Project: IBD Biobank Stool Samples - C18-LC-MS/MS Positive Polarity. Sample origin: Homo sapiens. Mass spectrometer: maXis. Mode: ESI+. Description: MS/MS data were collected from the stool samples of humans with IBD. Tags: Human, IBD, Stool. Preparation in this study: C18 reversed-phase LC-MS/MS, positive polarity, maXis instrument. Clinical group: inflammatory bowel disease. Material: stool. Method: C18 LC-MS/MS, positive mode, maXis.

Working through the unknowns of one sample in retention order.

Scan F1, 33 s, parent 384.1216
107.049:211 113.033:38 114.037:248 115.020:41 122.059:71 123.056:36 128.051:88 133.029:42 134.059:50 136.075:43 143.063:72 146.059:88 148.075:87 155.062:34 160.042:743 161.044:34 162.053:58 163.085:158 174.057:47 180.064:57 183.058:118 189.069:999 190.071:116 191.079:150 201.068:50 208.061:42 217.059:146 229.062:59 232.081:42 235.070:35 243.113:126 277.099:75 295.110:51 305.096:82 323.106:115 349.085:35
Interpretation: [M+H]+ of C16H21N3O6S; a weak lead is amoxicilloic acid, CC1(C)SC(C(NC(=O)C(N)c2ccc(O)cc2)C(=O)O)NC1C(=O)O or something close to it.
Candidates for C16H21N3O6S [M+H]+, with the chance of each: amoxicilloic acid, CC1(C)SC(C(NC(=O)C(N)c2ccc(O)cc2)C(=O)O)NC1C(=O)O, p=0.59; none of these, p=0.41
Peaks: 323.106 C15H19N2O4S+; 305.096 C15H17N2O3S+; 295.110 C14H19N2O3S+; 277.099 C14H17N2O2S+; 243.113 C14H15N2O2+; 232.081 C9H14NO6+; 217.059 C11H9N2O3+; 208.061 C10H10NO4+; 201.068 C8H13N2O2S+; 183.058 C8H11N2OS+; 180.064 C9H10NO3+; 174.057 C7H12NO2S+; 163.085 C9H11N2O+; 160.042 C6H10NO2S+; 148.075 C9H10NO+; 146.059 C9H8NO+; 143.063 C6H11N2S+; 136.075 C8H10NO+; 134.059 C8H8NO+; 133.029 C8H5O2+; 128.051 C6H10NS+; 122.059 C7H8NO+; 114.037 C5H8NS+; 107.049 C7H7O+

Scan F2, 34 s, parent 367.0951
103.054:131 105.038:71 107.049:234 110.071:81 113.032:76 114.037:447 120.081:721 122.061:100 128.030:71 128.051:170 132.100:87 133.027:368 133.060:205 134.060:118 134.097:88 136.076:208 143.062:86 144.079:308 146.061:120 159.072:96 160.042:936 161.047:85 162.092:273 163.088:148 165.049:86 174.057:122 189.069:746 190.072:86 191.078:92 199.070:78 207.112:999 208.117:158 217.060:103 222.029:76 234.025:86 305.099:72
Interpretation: Ion formula probably C16H19N2O6S+. Another ion of the same compound would help confirm this.
Peaks: 305.099 C16H17O6+; 217.060 C11H9N2O3+; 207.112 C11H15N2O2+; 199.070 C8H11N2O4+; 174.057 C7H12NO2S+; 165.049 C4H9N2O5+; 162.092 C10H12NO+; 160.042 C6H10NO2S+; 146.061 C9H8NO+; 136.076 C8H10NO+; 134.097 C9H12N+; 134.060 C8H8NO+; 133.060 C4H9N2O3+; 133.027 C8H5O2+; 122.061 C7H8NO+; 120.081 C8H10N+; 114.037 C5H8NS+; 107.049 C7H7O+; 105.038 C4H9OS+; 103.054 C8H7+

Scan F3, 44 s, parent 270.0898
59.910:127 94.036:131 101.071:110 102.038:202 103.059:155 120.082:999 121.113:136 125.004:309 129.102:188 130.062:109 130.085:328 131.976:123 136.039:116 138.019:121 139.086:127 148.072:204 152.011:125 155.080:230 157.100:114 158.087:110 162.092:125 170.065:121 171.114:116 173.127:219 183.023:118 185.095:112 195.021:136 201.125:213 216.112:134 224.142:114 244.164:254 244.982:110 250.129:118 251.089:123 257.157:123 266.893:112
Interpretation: By mass alone: 120.082 C8H10N+, 101.071 C4H9N2O+. Often a marker: 120.082 (phenylalanine immonium); isomers are possible. Formula: undetermined. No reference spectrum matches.

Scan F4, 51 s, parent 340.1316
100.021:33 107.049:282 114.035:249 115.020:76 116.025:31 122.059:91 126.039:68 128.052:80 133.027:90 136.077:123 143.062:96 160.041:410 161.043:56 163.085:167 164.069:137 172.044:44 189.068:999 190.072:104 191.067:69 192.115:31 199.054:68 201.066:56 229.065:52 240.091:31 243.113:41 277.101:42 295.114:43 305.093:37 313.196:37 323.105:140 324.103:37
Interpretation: Tentatively CC1(C)SC(CNC(=O)C(N)c2ccc(O)cc2)NC1C(=O)O (C15H21N3O4S, [M+H]+). Likely class: Carboxylic acids and derivatives.
Candidates for C15H21N3O4S [M+H]+, with the chance of each: CC1(C)SC(CNC(=O)C(N)c2ccc(O)cc2)NC1C(=O)O, p=0.61; none of these, p=0.39
Peaks: 323.105 C15H19N2O4S+; 277.101 C14H17N2O2S+; 243.113 C14H15N2O2+; 229.065 C9H13N2O3S+; 201.066 C11H9N2O2+; 199.054 C8H11N2O2S+; 189.068 C7H13N2O2S+; 160.041 C6H10NO2S+; 128.052 C6H10NS+; 107.049 C7H7O+

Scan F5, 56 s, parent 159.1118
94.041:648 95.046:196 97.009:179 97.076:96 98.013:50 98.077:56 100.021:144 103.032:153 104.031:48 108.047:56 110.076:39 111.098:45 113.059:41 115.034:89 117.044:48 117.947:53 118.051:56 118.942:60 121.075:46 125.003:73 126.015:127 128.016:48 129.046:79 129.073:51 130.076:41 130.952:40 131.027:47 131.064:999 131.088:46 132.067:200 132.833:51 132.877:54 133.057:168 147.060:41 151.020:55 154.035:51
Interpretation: By mass alone: 97.076 C5H9N2+. Formula: undetermined. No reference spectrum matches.

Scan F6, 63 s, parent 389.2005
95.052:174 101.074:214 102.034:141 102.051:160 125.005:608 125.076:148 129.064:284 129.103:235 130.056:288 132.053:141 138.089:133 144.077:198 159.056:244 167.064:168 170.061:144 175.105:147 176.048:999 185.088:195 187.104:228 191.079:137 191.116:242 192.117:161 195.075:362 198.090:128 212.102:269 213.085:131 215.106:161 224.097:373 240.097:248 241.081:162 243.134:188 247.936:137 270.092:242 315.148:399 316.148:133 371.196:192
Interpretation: By mass alone: 129.103 C6H13N2O+, 102.034 C7H4N+. Formula: undetermined. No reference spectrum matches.

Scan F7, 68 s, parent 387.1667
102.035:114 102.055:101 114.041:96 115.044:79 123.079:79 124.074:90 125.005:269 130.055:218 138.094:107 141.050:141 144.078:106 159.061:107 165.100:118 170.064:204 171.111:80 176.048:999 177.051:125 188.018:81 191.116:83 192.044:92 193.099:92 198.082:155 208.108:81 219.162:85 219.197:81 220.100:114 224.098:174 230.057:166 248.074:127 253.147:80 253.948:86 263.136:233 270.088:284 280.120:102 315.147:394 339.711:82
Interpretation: By mass alone: 102.055 C4H8NO2+. Formula: undetermined. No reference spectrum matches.

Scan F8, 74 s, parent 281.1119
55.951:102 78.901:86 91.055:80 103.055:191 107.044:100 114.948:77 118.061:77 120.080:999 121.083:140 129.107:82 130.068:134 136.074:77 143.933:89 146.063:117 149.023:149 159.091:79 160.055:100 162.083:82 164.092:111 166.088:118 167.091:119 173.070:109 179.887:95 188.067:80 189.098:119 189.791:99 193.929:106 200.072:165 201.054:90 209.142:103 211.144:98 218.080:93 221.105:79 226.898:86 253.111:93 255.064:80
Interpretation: Ion formula probably C13H17N2O5+.
Candidates for C13H16N2O5 [M+H]+, with the chance of each: H-phe-asp-oh, NC(Cc1ccccc1)C(=O)NC(CC(=O)O)C(=O)O, p=0.16; Asp-Phe, NC(CC(=O)O)C(=O)NC(Cc1ccccc1)C(=O)O, p=0.05; beta-aspartyl-phenylalanine, NC(CC(=O)NC(Cc1ccccc1)C(=O)O)C(=O)O, p=0.05; none of these, p=0.74
Peaks: 218.080 C12H12NO3+; 201.054 C12H9O3+; 173.070 C10H9N2O+; 159.091 C10H11N2+; 149.023 C8H5O3+; 120.080 C8H10N+; 107.044 C2H7N2O3+; 103.055 C8H7+; 91.055 C7H7+

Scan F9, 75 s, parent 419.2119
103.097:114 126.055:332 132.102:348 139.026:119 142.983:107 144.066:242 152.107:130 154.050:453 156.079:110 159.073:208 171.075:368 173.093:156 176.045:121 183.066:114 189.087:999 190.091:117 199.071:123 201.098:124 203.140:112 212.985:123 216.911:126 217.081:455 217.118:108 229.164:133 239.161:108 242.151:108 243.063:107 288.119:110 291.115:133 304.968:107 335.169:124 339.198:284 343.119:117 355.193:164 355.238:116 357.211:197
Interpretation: By mass alone: 144.066 C6H10NO3+, 103.097 C3H11N4+. Formula: undetermined. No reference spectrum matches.

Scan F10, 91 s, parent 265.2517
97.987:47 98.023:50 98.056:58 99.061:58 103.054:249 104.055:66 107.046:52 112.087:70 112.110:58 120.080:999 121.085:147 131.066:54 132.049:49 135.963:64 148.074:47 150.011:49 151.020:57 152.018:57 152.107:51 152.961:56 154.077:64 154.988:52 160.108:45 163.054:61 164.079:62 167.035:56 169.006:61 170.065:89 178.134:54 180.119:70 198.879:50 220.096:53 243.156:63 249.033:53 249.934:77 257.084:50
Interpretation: Formula: undetermined. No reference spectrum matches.

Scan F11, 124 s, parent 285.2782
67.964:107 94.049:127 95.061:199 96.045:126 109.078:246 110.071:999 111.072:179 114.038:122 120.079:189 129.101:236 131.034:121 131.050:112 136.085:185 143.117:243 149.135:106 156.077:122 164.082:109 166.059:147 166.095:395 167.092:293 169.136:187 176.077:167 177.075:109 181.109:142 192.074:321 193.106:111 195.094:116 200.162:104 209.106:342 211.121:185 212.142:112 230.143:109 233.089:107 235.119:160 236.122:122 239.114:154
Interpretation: Formula: undetermined. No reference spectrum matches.

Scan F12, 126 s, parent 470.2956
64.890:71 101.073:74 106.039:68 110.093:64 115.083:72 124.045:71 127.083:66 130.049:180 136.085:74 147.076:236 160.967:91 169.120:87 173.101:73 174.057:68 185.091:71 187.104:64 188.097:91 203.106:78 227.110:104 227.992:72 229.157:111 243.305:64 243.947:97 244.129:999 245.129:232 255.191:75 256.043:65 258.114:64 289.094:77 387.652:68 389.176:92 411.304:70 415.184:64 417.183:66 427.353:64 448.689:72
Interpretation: Ion formula probably C21H44NO10+. The call may need more than this one scan.
Peaks: 229.157 C16H21O+; 203.106 C13H15O2+

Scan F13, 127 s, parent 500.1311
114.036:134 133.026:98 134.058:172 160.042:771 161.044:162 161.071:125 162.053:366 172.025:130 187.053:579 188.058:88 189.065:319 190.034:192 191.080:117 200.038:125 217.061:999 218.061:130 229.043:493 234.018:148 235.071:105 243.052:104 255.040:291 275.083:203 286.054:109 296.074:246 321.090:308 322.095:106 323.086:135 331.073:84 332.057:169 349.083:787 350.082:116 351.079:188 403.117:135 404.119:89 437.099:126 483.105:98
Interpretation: Candidate ion formulas, none certain: C20H26N3O10S+ (score 0.23, explains 100%). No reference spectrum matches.

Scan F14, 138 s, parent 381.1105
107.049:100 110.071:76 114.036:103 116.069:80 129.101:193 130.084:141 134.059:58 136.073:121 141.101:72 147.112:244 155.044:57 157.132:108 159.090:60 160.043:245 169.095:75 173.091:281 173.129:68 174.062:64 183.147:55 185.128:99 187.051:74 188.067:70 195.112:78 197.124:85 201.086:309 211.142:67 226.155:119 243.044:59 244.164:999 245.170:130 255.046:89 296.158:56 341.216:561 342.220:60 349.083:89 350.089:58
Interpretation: By mass alone: 147.112 C6H15N2O2+. Formula: undetermined. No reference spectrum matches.

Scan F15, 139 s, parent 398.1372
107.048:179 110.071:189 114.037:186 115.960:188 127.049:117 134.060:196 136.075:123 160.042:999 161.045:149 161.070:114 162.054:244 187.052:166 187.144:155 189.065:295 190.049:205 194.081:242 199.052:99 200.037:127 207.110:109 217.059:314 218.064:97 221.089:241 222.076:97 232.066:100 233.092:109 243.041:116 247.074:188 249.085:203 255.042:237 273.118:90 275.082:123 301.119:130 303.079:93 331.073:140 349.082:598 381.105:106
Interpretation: Ion formula probably C17H24N3O6S+.
Candidates, with the chance of each: COC(=O)C(NC(=O)C(N)c1ccc(O)cc1)C1NC(C(=O)O)C(C)(C)S1 as [M+H]+, p=0.30; COC1(NC(=O)Cc2ccccc2O)C(=O)N2C(C(=O)O)C(C)(C)SC21 as [M+NH4]+, p=0.07; COC1(NC(=O)Cc2cccc(O)c2)C(=O)N2C(C(=O)O)C(C)(C)SC21 as [M+NH4]+, p=0.03; COC1(NC(=O)COc2ccccc2)C(=O)N2C(C(=O)O)C(C)(C)SC21 as [M+NH4]+, p=0.03; none of these, p=0.57
Peaks: 349.082 C16H17N2O5S+; 331.073 C16H15N2O4S+; 303.079 C15H15N2O3S+; 275.082 C11H17NO5S+•; 255.042 C10H11N2O4S+; 249.085 C12H13N2O4+; 247.074 C9H15N2O4S+; 233.092 C12H13N2O3+; 222.076 C11H12NO4+; 217.059 C11H9N2O3+; 200.037 C8H10NO3S+; 199.052 C8H11N2O2S+; 194.081 C10H12NO3+; 190.049 C10H8NO3+; 189.065 C10H9N2O2+; 187.144 C9H19N2O2+; 187.052 C7H11N2O2S+; 162.054 C9H8NO2+; 161.070 C9H9N2O+; 160.042 C6H10NO2S+; 136.075 C8H10NO+; 134.060 C8H8NO+; 114.037 C5H8NS+; 110.071 C5H8N3+; 107.048 C7H7O+
